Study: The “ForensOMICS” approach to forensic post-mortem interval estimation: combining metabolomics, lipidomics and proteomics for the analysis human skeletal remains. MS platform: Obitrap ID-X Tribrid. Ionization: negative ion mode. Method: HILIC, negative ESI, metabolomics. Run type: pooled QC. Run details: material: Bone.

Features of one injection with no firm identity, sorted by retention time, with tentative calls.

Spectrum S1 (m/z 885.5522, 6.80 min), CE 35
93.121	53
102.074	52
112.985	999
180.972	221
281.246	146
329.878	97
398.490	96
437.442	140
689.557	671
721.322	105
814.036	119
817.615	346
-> Best ion formula, uncertain: C47H82O13P-. A better scan would help confirm this. Much of the strong signal is not assigned to this ion.

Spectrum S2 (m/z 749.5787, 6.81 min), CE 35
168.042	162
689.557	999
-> Peaks explained: 689.557 C38H78N2O6P-, 168.042 C4H11NO4P-. Probably SM 34:0;O2, C39H81N2O6P, as [M+HCOO]-. (p = 0.74)

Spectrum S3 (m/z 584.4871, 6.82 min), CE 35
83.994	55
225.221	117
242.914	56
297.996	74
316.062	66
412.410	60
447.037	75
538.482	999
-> Fragments: 538.482 C33H64NO4-, 225.221 C15H29O-. Best ion formula, uncertain: C34H66NO6-. (p = 0.66)

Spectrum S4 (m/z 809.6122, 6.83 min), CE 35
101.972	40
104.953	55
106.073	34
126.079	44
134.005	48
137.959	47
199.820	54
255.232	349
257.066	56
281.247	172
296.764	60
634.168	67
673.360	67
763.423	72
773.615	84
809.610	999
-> Best ion formula, uncertain: C47H85O10-. A better scan would help confirm this.

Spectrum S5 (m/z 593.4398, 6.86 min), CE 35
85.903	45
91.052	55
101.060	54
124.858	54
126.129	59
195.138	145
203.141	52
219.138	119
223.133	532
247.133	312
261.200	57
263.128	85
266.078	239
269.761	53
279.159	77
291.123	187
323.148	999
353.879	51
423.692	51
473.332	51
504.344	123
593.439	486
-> Fragment formulas: 323.148 C17H23O6-, 223.133 C13H19O3-. C35H61O7-; most likely C35H62O7 as [M-H]-. No structure assigned. (p = 0.72)

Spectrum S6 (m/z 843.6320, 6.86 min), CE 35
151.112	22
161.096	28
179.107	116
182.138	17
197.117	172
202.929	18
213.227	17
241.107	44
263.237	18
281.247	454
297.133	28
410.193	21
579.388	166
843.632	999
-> Fragments: 579.388 C33H55O8-, 297.133 C15H21O6-, 281.247 C18H33O2-, 241.107 C12H17O5-, 197.117 C11H17O3-, 179.107 C11H15O2-. Best ion formula, uncertain: C51H87O9-.

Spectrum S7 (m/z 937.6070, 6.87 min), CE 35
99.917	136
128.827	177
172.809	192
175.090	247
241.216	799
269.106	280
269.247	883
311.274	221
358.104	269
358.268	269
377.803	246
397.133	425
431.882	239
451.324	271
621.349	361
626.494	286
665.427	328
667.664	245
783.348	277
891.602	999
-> Main product ions: 891.602 C47H87O15-, 621.349 C30H53O13-, 397.133 C15H25O12-, 311.274 C23H35-, 269.247 C17H33O2-, 241.216 C15H29O2-. Best ion formula, uncertain: C48H89O17-. (p = 0.74)

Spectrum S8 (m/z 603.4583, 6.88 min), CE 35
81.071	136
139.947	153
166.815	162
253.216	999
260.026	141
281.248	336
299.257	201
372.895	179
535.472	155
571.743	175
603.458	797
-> Formula candidates: C37H63O6-, score 0.23.

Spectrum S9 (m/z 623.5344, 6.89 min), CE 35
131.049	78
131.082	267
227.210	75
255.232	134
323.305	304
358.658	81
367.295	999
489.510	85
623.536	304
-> Assigned ions: 367.295 C21H39N2O3-, 323.305 C20H39N2O-. C37H71N2O5-; most likely C37H72N2O5 as [M-H]-. No structure assigned. Likely class: Carboxylic acids and derivatives. (p = 0.98).
Chance of each structure for C37H72N2O5 [M-H]-: 29% CCCCCCCCCCCCCCCC(=O)OC(CCCCCCCC)CCCCCCC(=O)NC(CCCN)C(=O)O; 22% CCCCCCCCCCCCCCCC(=O)OC(CCCCCCCCCCCCC)CC(=O)NC(CCCN)C(=O)O; 49% something else

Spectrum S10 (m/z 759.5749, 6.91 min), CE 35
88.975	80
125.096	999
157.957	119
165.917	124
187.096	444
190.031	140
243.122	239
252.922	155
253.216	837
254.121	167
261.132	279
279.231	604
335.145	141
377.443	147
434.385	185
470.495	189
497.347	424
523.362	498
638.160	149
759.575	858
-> Best ion formula, uncertain: C46H79O8-.

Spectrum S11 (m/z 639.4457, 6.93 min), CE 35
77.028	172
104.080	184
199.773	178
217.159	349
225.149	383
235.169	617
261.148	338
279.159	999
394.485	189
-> Peaks explained: 279.159 C16H23O4-, 235.169 C15H23O2-, 225.149 C13H21O3-. Best ion formula, uncertain: C36H63O9-. (p = 0.81)

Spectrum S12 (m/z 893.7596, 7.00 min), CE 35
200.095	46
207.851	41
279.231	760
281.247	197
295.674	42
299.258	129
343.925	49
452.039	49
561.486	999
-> Main product ions: 561.486 C36H65O4-, 281.247 C18H33O2-, 279.231 C18H31O2-. Best ion formula, uncertain: C58H101O6-.

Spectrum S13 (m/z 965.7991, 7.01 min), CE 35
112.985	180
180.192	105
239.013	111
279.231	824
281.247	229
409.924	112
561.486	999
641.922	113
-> Best ion formula, uncertain: C65H105O5-. The spectrum may be mixed.

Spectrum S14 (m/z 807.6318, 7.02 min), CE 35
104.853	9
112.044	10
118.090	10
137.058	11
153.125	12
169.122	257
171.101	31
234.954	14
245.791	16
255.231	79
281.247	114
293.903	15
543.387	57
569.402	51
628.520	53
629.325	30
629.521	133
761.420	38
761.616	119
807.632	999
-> Best ion formula, uncertain: C48H87O9-. (p = 0.55)

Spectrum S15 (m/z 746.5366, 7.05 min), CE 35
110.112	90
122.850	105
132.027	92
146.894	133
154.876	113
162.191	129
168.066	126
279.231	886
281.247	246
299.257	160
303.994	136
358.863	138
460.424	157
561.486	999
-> Formula candidates: C40H76NO11-, score 0.20.

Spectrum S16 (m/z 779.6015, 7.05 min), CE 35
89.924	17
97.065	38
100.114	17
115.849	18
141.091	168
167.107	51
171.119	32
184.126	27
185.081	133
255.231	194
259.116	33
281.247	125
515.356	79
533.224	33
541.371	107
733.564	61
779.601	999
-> Fragments: 541.371 C30H53O8-, 515.356 C28H51O8-, 281.247 C18H33O2-, 255.231 C16H31O2-, 185.081 C9H13O4-, 141.091 C8H13O2-. Best ion formula, uncertain: C46H83O9-.

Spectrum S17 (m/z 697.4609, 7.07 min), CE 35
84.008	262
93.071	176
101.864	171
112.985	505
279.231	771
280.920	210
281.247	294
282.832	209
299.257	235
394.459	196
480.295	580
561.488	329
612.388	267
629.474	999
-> Formula candidates: C37H65N2O10-, score 0.10.

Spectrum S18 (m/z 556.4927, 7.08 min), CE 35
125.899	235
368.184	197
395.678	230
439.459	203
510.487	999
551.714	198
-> Best ion formula, uncertain: C33H66NO5-.

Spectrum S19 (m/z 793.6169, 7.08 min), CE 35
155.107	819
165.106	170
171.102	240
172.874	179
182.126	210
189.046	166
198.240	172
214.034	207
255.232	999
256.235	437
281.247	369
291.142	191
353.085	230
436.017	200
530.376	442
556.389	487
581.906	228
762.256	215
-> Best ion formula, uncertain: C47H85O9-.
